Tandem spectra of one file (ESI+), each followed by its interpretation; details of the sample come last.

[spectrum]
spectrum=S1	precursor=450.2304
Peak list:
111.045 = 3%; 155.068 = 13%; 217.113 = 4%; 352.198 = 4%; 389.186 = 13%; 433.207 = 100% C20H33O10+ loss of NH3; 450.232 = 52% precursor
Result: Tentatively 1,4,7,14,17,20-hexaoxacyclohexacosane-8,13,21,26-tetrone, O=C1CCCCC(=O)OCCOCCOC(=O)CCCCC(=O)OCCOCCO1 (C20H32O10, [M+NH4]+). This scan alone may not settle the call. It comes off at 0.5 min.
Possible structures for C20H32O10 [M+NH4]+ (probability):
  1,4,7,14,17,20-hexaoxacyclohexacosane-8,13,21,26-tetrone, O=C1CCCCC(=O)OCCOCCOC(=O)CCCCC(=O)OCCOCCO1 (0.58)
  none of these (0.42)

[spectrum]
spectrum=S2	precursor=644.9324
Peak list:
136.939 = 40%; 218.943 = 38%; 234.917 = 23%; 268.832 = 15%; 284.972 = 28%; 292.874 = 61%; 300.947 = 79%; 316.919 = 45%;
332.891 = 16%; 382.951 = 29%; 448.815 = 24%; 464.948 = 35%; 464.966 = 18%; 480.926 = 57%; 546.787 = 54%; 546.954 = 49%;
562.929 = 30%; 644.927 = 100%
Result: Likely inorganic or metal-containing ion. It comes off at 0.4 min.

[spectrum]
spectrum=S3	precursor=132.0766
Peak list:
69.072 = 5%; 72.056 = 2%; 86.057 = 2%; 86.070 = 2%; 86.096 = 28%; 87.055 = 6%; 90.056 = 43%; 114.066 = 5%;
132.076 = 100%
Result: Composition C4H10N3O2+; not identified further. This scan alone may not settle the call. It comes off at 0.4 min.

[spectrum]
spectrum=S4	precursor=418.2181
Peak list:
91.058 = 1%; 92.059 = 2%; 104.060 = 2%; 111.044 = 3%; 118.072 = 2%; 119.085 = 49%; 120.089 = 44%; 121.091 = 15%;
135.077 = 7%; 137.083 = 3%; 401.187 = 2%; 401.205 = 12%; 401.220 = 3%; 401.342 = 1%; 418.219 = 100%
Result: Low-mass fragments fit 119.085 C9H11+, 111.044 C6H7O2+. No confident formula. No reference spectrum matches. It comes off at 0.6 min.

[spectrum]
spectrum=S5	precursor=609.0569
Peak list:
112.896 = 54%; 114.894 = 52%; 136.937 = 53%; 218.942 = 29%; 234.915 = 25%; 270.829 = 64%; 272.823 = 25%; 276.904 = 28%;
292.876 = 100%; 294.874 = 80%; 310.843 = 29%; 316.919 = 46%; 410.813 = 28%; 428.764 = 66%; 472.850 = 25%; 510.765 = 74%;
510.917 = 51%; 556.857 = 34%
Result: Likely inorganic or metal-containing ion. It comes off at 0.4 min.

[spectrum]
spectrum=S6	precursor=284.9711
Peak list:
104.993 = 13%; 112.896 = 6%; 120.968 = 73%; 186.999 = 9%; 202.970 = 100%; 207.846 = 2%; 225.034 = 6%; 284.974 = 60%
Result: Likely inorganic or metal-containing ion. It comes off at 0.4 min.

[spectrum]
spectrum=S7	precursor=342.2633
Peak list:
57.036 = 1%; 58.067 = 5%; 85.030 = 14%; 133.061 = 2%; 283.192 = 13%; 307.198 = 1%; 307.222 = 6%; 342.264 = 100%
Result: Best ion formula, uncertain: C19H36NO4+. This scan alone may not settle the call. It comes off at 0.6 min.

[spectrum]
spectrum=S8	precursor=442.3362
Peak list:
59.050 = 7% C3H7O+; 87.081 = 2%; 89.061 = 4% C4H9O2+; 101.096 = 11% C6H13O+; 117.087 = 3%; 133.084 = 2%; 145.125 = 4%; 173.150 = 4%;
187.163 = 2%; 195.029 = 5%; 203.162 = 3%; 233.175 = 3% C12H25O4+; 327.200 = 9% C14H31O8+ loss of C7H17N; 407.320 = 8%; 425.310 = 71% C21H45O8+ loss of NH3; 425.336 = 8%;
433.816 = 5%; 442.340 = 100% precursor
Result: Ion C21H48NO8+, likely [M+NH4]+ of C21H44O8; structure open. It comes off at 0.6 min.
Possible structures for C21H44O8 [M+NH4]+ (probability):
  CCCCOCCOCCOCCOCCOCCOCCOCCOCCC (in silico) (0.16)
  CCCCOCCOCCOCCOCCOCCOCCOCCOC(C)C (0.03)
  none of these (0.81)

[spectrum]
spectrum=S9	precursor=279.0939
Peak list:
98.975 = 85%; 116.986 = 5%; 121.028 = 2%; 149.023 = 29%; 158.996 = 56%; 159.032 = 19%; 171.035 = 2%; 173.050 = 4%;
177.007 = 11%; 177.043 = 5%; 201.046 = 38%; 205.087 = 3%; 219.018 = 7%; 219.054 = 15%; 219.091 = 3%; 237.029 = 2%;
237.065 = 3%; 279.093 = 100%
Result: Composition C18H16OP+; not identified further. Some main peaks are unassigned, so the spectrum may be mixed. It comes off at 0.1 min.

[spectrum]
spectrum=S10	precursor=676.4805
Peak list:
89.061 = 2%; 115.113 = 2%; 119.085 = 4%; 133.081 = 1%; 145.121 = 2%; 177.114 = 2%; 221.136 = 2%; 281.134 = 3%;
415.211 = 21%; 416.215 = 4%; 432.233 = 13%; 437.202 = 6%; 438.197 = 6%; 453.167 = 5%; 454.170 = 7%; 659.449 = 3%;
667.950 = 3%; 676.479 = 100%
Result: Low-mass fragments fit 119.085 C9H11+, 115.113 C7H15O+. No confident formula. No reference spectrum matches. It comes off at 0.7 min.

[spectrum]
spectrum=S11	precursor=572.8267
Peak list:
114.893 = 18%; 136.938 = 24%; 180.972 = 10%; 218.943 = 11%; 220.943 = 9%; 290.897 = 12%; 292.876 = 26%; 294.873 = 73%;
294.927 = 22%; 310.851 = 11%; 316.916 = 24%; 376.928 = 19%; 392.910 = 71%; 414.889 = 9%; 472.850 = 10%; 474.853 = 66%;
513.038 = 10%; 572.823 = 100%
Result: Likely inorganic or metal-containing ion. It comes off at 0.5 min.

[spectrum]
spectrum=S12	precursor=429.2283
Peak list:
59.064 = 5%; 83.052 = 2%; 91.056 = 5%; 98.985 = 17%; 107.090 = 3%; 117.081 = 3%; 119.086 = 63% C9H11+; 129.053 = 4%;
133.064 = 7% C9H9O+; 133.101 = 36% C10H13+; 149.100 = 5%; 162.153 = 2%; 195.036 = 2%; 208.953 = 25%; 313.123 = 19% C22H17O2+ loss of C3H16O4; 318.924 = 30%;
369.187 = 14%; 429.229 = 100% precursor
Result: Best ion formula, uncertain: C25H33O6+. This scan alone may not settle the call. It comes off at 0.8 min.

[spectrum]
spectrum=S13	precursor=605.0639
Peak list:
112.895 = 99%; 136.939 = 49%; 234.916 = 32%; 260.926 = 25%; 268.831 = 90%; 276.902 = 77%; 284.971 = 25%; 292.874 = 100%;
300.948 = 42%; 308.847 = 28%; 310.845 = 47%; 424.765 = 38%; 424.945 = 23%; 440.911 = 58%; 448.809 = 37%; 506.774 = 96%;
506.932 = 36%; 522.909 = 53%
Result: Likely inorganic or metal-containing ion. It comes off at 0.4 min.

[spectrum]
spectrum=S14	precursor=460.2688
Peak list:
107.086 = 3%; 119.086 = 56% C9H11+; 133.064 = 4%; 135.080 = 19% C9H11O+; 281.139 = 14% C15H21O5+ loss of C11H17NO; 309.169 = 3%; 415.212 = 100% C24H31O6+ loss of C2H7N; 425.234 = 5% C26H33O5+ loss of H2O + NH3;
443.244 = 4%; 460.271 = 93% precursor
Result: Best ion formula, uncertain: C26H38NO6+. It comes off at 0.9 min.

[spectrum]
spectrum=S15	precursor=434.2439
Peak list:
107.085 = 3%; 119.085 = 41% C9H11+; 120.089 = 27%; 121.092 = 7%; 135.080 = 16% C9H11O+; 136.083 = 11%; 137.086 = 4%; 281.138 = 3%;
282.142 = 5%; 283.144 = 7% C17H19N2O2+ loss of C9H13NO; 416.215 = 3%; 417.219 = 100% C26H29N2O3+ loss of NH3; 434.246 = 11% precursor
Result: Best ion formula, uncertain: C26H32N3O3+. This scan alone may not settle the call. It comes off at 0.8 min.

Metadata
Organism or sample type: Homo sapiens
Study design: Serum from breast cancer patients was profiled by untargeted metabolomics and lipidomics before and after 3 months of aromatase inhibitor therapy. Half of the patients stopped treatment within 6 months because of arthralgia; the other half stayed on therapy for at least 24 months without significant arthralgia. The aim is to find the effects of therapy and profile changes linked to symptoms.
Method: positive mode
Time: baseline
Clinical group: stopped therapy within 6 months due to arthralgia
Material: serum
Treatment: before aromatase inhibitor therapy
Study: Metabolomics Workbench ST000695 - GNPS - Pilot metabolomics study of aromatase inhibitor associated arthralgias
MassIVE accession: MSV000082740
